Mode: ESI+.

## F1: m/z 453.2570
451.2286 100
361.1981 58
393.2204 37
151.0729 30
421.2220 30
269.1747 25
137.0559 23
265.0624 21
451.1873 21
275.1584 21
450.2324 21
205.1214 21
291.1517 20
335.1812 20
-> Best ion formula, uncertain: C26H38NaO5+. Another ion of the same compound would help confirm this. It comes off at 182 s.

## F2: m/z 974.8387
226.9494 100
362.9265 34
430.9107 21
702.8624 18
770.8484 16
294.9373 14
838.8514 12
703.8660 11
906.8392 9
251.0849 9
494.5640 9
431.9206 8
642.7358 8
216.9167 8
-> Best ion formula, uncertain: C58H113NNaO8+. Another ion of the same compound would help confirm this. Some main peaks are unassigned, so the spectrum may be mixed. It comes off at 717 s.

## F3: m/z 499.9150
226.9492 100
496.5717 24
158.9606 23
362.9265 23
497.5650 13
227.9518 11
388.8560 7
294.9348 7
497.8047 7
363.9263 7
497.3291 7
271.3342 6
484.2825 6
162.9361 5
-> Reads as inorganic or metal-containing ion. Confidence 0.80. It comes off at 692 s.

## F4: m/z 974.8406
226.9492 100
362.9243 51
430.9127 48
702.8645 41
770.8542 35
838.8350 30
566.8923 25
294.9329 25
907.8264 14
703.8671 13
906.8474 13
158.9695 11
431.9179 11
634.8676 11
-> Best ion formula, uncertain: C58H113NNaO8+. Another ion of the same compound would help confirm this. Some main peaks are unassigned, so the spectrum may be mixed. It comes off at 748 s.

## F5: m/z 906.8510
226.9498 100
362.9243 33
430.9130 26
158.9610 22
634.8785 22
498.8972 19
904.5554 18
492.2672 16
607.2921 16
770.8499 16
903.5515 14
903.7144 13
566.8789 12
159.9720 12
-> Best ion formula, uncertain: C57H112NO6+. Some main peaks are unassigned, so the spectrum may be mixed. It comes off at 646 s.

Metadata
Source: Cyanobacteria
MS platform: maXis
Preparation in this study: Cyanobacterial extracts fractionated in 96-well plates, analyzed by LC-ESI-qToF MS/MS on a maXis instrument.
This injection: method: LC-ESI-qToF MS/MS, maXis
Project: Cyanobacteria
